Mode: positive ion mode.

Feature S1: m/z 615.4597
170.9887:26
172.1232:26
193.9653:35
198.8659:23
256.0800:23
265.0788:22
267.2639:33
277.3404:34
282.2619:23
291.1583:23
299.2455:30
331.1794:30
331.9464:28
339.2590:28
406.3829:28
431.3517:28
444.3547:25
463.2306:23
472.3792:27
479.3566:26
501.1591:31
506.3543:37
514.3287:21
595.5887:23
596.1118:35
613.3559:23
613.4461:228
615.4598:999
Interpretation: Tentative composition C38H63O6+. A better scan would help confirm this. RT 5.6 min.

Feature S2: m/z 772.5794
86.0937:11
125.0005:12
181.0316:12
184.0731:999 C5H15NO4P+
185.0784:65
186.0760:18
415.2009:10
582.8910:15
768.5874:156
769.5924:158
770.6006:74
772.5892:150 precursor
Interpretation: Ion C43H83NO8P+, likely [M+H]+ of C43H82NO8P; structure open. Class: Glycerophospholipids. A better scan would help confirm this. (p = 0.85). RT 5.6 min.

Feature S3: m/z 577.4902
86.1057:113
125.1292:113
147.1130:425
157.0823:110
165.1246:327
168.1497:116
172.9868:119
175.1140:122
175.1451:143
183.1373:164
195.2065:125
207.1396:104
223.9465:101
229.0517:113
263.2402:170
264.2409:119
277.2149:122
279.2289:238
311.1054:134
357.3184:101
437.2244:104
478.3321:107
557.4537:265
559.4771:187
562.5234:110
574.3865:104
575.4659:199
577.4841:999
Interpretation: Tentative composition C36H65O5+. A better scan would help confirm this. RT 5.5 min.

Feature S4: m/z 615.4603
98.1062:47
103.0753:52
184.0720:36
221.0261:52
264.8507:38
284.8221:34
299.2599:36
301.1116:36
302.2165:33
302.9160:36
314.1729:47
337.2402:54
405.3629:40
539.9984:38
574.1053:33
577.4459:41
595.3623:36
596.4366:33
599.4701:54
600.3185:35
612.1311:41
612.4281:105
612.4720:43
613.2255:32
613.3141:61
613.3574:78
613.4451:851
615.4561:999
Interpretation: Tentative composition C36H64NaO6+. A better scan would help confirm this. RT 5.5 min.

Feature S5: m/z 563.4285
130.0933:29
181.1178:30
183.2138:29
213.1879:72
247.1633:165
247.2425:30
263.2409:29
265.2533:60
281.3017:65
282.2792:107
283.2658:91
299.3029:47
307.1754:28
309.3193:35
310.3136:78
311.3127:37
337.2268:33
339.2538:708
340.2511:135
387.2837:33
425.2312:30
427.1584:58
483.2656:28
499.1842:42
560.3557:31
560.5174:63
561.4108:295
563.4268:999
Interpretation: Tentative composition C32H60NaO6+. A better scan would help confirm this. RT 5.5 min.

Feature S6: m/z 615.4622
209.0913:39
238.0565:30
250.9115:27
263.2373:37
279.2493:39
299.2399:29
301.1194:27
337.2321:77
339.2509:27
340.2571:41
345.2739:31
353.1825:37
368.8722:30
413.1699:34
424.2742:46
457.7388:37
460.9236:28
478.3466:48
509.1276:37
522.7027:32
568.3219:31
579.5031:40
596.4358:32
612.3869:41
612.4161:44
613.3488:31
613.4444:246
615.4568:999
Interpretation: Tentative composition C36H64NaO6+. A better scan would help confirm this. RT 5.6 min.

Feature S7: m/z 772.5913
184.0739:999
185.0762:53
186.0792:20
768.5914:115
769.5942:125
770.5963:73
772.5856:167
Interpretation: Ion C43H83NO8P+, likely [M+H]+ of C43H82NO8P; structure open. A better scan would help confirm this. (p = 0.85). RT 5.6 min.

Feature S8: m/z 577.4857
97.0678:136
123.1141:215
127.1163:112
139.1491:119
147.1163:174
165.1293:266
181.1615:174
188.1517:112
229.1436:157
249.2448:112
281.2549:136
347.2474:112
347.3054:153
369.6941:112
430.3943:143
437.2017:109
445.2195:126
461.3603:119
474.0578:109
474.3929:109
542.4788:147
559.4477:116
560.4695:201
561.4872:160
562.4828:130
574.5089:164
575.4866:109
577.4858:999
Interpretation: Tentative composition C36H65O5+. A better scan would help confirm this. Much of the strong signal is not assigned to this ion. RT 5.5 min.

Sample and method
Source: Homo sapiens
Mass spectrometer: maXis
Preparation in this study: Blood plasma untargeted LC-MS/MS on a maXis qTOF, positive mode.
Sample: method: LC-MS/MS positive mode maXis; treatment: probe drugs (omeprazole, dextromethorphan, caffeine, midazolam); time: 005 min after dosing; clinical group: after antibiotics; material: blood plasma
Dataset: INN - Drug Metabolism Blood
